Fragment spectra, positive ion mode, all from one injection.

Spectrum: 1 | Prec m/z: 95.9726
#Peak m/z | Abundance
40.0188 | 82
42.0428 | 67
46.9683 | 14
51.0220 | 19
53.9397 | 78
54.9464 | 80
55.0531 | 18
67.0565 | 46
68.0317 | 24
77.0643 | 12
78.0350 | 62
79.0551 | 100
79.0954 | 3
Unknown.

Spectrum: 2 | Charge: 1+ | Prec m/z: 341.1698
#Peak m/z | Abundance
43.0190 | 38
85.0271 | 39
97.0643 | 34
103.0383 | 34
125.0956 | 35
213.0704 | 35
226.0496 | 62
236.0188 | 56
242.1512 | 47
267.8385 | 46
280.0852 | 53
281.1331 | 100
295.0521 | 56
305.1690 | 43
By mass alone: 103.0383 C4H7O3+, 43.0190 C2H3O+.

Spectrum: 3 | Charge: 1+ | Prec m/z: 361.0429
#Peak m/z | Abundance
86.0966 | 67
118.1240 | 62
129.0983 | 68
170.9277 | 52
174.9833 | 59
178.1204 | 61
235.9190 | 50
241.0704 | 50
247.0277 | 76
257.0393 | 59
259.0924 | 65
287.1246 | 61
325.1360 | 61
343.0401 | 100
By mass alone: 86.0966 C5H12N+.

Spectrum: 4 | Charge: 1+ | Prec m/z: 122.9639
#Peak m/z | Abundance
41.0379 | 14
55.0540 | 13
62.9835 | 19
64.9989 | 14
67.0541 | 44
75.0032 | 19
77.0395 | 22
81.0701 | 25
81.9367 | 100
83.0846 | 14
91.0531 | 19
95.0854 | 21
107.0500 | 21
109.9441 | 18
No annotation.

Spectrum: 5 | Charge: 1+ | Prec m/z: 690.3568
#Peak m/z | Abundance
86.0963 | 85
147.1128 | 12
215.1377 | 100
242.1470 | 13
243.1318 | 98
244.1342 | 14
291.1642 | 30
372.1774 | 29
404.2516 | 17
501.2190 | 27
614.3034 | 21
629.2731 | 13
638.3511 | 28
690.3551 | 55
By mass alone: 86.0963 C5H12N+.

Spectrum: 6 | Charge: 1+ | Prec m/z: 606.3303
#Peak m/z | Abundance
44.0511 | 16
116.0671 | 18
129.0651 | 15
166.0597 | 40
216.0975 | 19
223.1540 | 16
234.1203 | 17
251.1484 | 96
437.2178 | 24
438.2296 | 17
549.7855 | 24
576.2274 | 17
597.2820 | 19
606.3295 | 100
By mass alone: 129.0651 C5H9N2O2+.

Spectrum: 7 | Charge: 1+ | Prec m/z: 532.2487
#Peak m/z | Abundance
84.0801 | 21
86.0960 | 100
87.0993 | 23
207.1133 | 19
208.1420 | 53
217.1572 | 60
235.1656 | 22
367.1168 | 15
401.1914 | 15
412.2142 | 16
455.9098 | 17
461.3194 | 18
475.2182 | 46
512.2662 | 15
Losses from the precursor: C12H20O10 to 208.1420. By mass alone: 86.0960 C5H12N+, 84.0801 C5H10N+.

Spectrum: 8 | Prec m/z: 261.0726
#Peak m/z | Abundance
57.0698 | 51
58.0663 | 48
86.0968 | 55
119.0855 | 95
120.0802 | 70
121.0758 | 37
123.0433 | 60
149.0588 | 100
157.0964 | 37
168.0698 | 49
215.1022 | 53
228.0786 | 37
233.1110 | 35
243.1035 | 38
By mass alone: 121.0758 C7H9N2+, 119.0855 C9H11+, 57.0698 C4H9+.

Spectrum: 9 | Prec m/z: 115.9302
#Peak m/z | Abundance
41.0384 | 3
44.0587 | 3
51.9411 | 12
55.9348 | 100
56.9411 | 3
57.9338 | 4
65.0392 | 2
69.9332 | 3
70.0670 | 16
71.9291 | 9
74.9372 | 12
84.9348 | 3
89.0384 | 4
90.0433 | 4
Reads as inorganic or metal-containing ion.

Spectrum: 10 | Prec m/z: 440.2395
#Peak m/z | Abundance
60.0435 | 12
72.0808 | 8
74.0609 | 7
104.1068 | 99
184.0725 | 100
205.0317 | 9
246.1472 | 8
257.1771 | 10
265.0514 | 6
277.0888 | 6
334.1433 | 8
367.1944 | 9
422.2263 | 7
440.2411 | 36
A weak lead: PC 11:0, C19H38NO8P, [M+H]+.
Peak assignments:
  60.0435: C2H6NO+
  72.0808: C4H10N+
  74.0609: C3H8NO+
  104.1068: C5H14NO+
  184.0725: C5H15NO4P+
  257.1771: C17H23NO+•
  440.2411: precursor

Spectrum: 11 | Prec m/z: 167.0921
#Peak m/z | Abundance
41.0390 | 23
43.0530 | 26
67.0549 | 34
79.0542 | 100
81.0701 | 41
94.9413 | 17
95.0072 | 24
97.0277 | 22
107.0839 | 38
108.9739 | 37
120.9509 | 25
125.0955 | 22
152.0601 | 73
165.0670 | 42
By mass alone: 43.0530 C3H7+.

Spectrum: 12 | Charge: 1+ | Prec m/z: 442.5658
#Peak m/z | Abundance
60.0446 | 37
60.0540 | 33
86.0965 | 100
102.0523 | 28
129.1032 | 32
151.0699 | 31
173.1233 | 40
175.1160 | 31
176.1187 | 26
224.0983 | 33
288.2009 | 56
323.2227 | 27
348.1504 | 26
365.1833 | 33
By mass alone: 129.1032 C6H13N2O+, 86.0965 C5H12N+, 60.0446 C2H6NO+.

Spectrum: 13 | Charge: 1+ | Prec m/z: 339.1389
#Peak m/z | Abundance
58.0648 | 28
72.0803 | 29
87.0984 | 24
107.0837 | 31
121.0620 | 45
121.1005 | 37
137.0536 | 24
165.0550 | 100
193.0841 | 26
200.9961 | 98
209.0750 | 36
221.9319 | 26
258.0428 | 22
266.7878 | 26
By mass alone: 72.0803 C4H10N+, 58.0648 C3H8N+.

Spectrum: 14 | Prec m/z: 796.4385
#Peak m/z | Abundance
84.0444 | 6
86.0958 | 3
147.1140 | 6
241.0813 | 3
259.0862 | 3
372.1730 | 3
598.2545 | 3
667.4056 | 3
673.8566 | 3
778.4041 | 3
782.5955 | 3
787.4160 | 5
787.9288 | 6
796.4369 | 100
By mass alone: 86.0958 C5H12N+, 84.0444 C4H6NO+.

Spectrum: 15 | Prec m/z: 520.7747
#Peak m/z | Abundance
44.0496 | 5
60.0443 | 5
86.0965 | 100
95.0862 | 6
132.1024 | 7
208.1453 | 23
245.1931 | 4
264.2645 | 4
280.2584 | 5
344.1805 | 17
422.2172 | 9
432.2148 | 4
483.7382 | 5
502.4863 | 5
By mass alone: 132.1024 C6H14NO2+, 95.0862 C7H11+, 86.0965 C5H12N+, 60.0443 C2H6NO+.

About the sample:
Species: Homo sapiens
Acquired on: 6545 Q-TOF LC/MS
Project: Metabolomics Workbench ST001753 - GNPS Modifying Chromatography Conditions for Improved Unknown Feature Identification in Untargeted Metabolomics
Tags: GNPS
Repository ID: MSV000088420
